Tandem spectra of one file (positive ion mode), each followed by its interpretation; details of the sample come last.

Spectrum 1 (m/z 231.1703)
strong (>30%): 231.1703 [C11H23N2O3+ precursor]
medium (5-30%): 208.9549 130.0863 [C6H12NO2+] 84.0809 [C5H10N+] 116.0706 [C5H10NO2+] 126.0914 [C7H12NO+] 155.0189 196.0604 60.0812 [C3H10N+] 172.0968 [C8H14NO3+ loss of C3H9N] 173.0297
weak (<5%): 100.0757 [C5H10NO+] 70.0654 [C4H8N+] 85.0285 [C4H5O2+] 88.0394 [C3H6NO2+] 171.0766 100.1122 [C6H14N+] 86.0965 [C5H12N+] 183.0138 73.0287 [C3H5O2+] 199.0219 84.0445 [C4H6NO+]
Annotation?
Ion formula C11H23N2O3+; adduct and structure open. Confidence 0.92. It comes off at 0.3 min.
Possible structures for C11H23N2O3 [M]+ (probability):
- (5-acetamido-5-carboxypentyl)-trimethylazanium, CC(=O)NC(CCCC[N+](C)(C)C)C(=O)O: 30%
- other: 70%

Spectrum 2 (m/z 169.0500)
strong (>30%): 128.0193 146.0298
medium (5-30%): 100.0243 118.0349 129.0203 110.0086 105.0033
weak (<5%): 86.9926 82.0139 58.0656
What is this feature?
Tentative composition C8H9O4+. A better scan would help confirm this. Much of the strong signal is not assigned to this ion. It comes off at 0.3 min.

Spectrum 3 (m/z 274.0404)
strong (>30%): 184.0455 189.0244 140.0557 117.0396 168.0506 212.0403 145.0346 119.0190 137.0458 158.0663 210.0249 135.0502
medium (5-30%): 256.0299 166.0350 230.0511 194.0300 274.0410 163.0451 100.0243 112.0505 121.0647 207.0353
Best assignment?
Neutral losses: H2O to 256.0299, CO2 to 230.0511, CH2O2 + H2O to 210.0249. It comes off at 0.4 min.

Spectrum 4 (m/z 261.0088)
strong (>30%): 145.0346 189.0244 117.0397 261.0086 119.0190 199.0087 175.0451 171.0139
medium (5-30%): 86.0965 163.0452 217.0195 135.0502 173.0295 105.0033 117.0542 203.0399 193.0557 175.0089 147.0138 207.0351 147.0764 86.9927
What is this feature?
Neutral losses: CO2 to 217.0195, C3H2O3 to 175.0089. It comes off at 0.4 min.

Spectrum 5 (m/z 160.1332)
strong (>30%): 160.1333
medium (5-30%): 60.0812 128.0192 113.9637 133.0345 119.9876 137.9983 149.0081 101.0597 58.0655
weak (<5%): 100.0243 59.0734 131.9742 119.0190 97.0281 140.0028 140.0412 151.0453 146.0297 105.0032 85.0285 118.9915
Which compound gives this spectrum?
Ion formula C8H18NO2+; adduct and structure open. It comes off at 0.4 min.

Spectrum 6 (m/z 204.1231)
strong (>30%): 85.0285 [C4H5O2+] 204.1224 [C9H18NO4+ precursor]
medium (5-30%): 187.0088 86.0965 [C5H12N+] 60.0812 [C3H10N+] 145.0493 [C6H9O4+ loss of C3H9N] 105.0034 119.0190 195.0365 149.0090 176.0467 141.0320 199.9892 181.9785 102.0219 180.9821 100.0243 101.0251 60.0448 [C2H6NO+] 175.0453 177.0425 198.9927
What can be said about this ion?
[M]+ of C9H18NO4; best candidate, uncertain: Acetylcarnitine, CC(=O)OC(CC(=O)O)C[N+](C)(C)C. Confidence 0.58. It comes off at 0.4 min.
Possible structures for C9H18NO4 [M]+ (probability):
- Acetylcarnitine, CC(=O)OC(CC(=O)O)C[N+](C)(C)C: 58%
- other: 42%

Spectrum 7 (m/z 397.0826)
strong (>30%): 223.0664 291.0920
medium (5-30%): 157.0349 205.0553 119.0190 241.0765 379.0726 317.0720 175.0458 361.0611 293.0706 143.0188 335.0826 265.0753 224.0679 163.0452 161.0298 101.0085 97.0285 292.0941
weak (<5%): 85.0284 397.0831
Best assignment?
Ranked ion formulas (unconfirmed): C18H16F3N2O3S+ 0.49; C18H18N2NaO5S+ 0.25. Neutral losses: H2O to 379.0726, 2 H2O to 361.0611. Small ions: 97.0285 C5H5O2+. It comes off at 0.4 min.

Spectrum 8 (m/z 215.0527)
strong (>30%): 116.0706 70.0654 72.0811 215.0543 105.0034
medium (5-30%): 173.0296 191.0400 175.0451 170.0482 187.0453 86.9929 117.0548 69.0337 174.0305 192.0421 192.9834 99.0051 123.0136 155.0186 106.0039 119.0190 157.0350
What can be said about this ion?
Small ions: 117.0548 C5H9O3+, 69.0337 C4H5O+. It comes off at 0.4 min.

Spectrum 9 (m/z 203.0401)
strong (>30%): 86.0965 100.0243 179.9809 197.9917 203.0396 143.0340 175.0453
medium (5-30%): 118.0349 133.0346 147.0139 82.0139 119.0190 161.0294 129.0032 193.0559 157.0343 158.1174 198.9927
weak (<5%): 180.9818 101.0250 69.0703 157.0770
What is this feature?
Neutral losses: CO to 175.0453. It comes off at 0.4 min.

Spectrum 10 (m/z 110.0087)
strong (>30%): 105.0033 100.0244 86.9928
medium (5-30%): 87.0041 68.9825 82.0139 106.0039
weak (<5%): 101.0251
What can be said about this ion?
Reads as magnesium adduct ion (MgC3H4NO2+). Confidence 0.88. It comes off at 0.4 min.

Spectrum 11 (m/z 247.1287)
strong (>30%): 72.0810 [C4H10N+ valine immonium] 118.0862 [C5H12NO2+] 84.0445 [C4H6NO+]
medium (5-30%): 184.0969 [C9H14NO3+ loss of CH5NO2] 130.0499 [C5H8NO3+] 247.1287 [C10H19N2O5+ precursor] 230.1023 [C10H16NO5+ loss of NH3] 183.1128 [C9H15N2O2+ loss of CH2O2 + H2O] 229.1183 [C10H17N2O4+ loss of H2O]
weak (<5%): 86.0965 [C5H12N+] 156.1018 201.0240
What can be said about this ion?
Likely gamma-glutamylvaline, CC(C)C(NC(=O)CCC(N)C(=O)O)C(=O)O (C10H18N2O5, [M+H]+). Confidence 0.70. It comes off at 0.4 min.
Possible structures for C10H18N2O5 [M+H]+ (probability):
- gamma-glutamylvaline, CC(C)C(NC(=O)CCC(N)C(=O)O)C(=O)O: 70%
- 2-amino-5-[[(1S)-1-carboxybutyl]amino]-5-oxopentanoic acid, CCCC(NC(=O)CCC(N)C(=O)O)C(=O)O: 4%
- other: 26%

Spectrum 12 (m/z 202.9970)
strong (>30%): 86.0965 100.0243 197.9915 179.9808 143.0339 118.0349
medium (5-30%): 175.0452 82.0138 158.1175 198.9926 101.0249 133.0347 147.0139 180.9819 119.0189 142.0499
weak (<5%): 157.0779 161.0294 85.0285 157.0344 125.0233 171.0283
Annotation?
Unknown. It comes off at 0.4 min.

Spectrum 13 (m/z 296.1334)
strong (>30%): 243.0861 [C11H15O6+ loss of 2 H2O + NH3] 192.9865 141.0548 [C7H9O3+] 210.0892 197.0811 [C10H13O4+ loss of CH9NO4]
medium (5-30%): 169.0492 [C8H9O4+] 217.0560 190.9887 205.0043 123.0442 [C7H7O2+] 120.0810 [C8H10N+] 225.0759 [C11H13O5+ loss of H9NO3] 291.0016 232.9230 165.0399 [C5H9O6+] 237.0032 133.0349 216.0026 88.1120 [C5H14N+] 140.1434 [C9H18N+] 187.0605 [C8H11O5+] 137.0456
Annotation?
Tentative composition C11H22NO8+. Confidence 0.59. It comes off at 0.4 min.
Possible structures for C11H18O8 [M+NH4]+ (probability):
- C=C(CCO)C(=O)OCC1OC(O)C(O)C(O)C1O: 15%
- COC(COC(C)=O)C1OC(O)C(O)C1OC(C)=O: 4%
- COC(=O)CC(=O)CC1OC(CO)C(O)C(O)C1O: 3%
- other: 78%

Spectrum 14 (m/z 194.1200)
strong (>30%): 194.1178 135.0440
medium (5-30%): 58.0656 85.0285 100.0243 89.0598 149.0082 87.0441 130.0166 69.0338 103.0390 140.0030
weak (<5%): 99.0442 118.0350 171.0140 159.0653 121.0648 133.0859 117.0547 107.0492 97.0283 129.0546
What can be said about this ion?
Small ions: 89.0598 C4H9O2+, 58.0656 C3H8N+. It comes off at 0.4 min.

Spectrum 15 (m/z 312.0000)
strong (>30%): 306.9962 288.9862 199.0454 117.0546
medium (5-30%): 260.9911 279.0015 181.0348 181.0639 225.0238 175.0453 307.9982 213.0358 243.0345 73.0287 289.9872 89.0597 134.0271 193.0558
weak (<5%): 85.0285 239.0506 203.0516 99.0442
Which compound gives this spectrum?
Small ions: 117.0546 C5H9O3+, 89.0597 C4H9O2+, 73.0287 C3H5O2+. It comes off at 0.4 min.

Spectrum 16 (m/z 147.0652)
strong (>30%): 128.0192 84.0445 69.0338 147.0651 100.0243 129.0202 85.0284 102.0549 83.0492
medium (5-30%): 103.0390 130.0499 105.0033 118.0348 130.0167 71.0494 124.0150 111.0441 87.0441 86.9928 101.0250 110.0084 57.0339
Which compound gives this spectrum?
Ion formula C6H11O4+; adduct and structure open. Much of the strong signal is not assigned to this ion. It comes off at 0.4 min.

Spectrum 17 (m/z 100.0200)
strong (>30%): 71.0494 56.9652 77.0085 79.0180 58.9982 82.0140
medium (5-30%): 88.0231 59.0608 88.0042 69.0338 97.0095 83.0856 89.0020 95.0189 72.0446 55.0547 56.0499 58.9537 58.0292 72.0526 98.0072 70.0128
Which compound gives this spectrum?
Unassigned. It comes off at 0.5 min.

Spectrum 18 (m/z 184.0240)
strong (>30%): 131.0339 156.0292 [C6H6NO4+ loss of CO] 69.0338 [C4H5O+] 113.9637
medium (5-30%): 113.0233 [C5H5O3+ loss of C2HNO2] 80.0133 [C4H2NO+] 53.0027 [C3HO+] 85.0285 [C4H5O2+ loss of C3HNO3] 131.9742 83.0493 99.0441 112.0395 [C5H6NO2+ loss of C2O3] 184.0243 [C7H6NO5+ precursor] 111.0442 57.0340 159.9690 61.0289 142.0137 [C5H4NO4+ loss of C2H2O] 141.9588 129.0546 70.0371
weak (<5%): 87.0441
Identity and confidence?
Ion formula C7H6NO5+; adduct and structure open. May be an in-source fragment. Confidence 0.96. It comes off at 0.5 min.

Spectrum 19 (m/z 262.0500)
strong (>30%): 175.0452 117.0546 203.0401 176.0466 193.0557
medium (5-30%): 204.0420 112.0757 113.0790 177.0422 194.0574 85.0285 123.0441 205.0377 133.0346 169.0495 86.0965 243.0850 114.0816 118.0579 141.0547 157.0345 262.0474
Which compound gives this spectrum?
Small ions: 141.0547 C7H9O3+, 123.0441 C7H7O2+, 117.0546 C5H9O3+, 112.0757 C6H10NO+, 85.0285 C4H5O2+. It comes off at 0.5 min.

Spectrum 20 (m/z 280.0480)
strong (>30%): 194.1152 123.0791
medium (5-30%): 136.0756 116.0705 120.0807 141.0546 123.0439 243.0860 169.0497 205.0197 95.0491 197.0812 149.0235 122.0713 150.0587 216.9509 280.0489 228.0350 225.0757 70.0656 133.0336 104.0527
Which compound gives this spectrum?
Small ions: 122.0713 C6H8N3+, 120.0807 C8H10N+, 116.0705 C5H10NO2+, 70.0656 C4H8N+. It comes off at 0.5 min.

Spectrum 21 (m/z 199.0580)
strong (>30%): 139.0390 [C7H7O3+ loss of H5NaO2] 199.0580 [C7H12NaO5+ precursor] 167.0340 175.0452
medium (5-30%): 95.0492 [C6H7O+] 133.0347 176.0468 85.0286 [C4H5O2+] 128.9504 74.0966 109.0282 [C6H5O2+ loss of CH7NaO3] 119.0190 117.0546 [C5H9O3+ loss of C2H3NaO2] 154.0505 157.0348 146.9611 157.0497 [C7H9O4+ loss of H3NaO] 177.0430 100.0758 135.9456 111.0441 [C6H7O2+ loss of CH5NaO3] 100.0242
Best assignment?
C7H12NaO5+; most likely C7H12O5 as [M+Na]+. No structure assigned. A better scan would help confirm this. Confidence 0.77. It comes off at 0.5 min.

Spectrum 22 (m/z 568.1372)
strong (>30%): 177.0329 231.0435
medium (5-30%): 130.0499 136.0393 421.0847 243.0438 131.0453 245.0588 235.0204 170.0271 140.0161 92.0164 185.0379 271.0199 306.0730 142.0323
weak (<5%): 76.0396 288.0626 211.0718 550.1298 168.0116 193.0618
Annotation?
Ranked ion formulas (unconfirmed): C27H26N3O9S+ 0.10. Small ions: 130.0499 C5H8NO3+. It comes off at 0.5 min.

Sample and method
Source given for the study: environmental samples
Instrument: Q Exactive
Preparation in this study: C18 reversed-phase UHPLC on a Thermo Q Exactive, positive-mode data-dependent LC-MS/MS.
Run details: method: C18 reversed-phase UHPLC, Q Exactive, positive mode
Dataset: EMP 500 Metabolomics
Keywords: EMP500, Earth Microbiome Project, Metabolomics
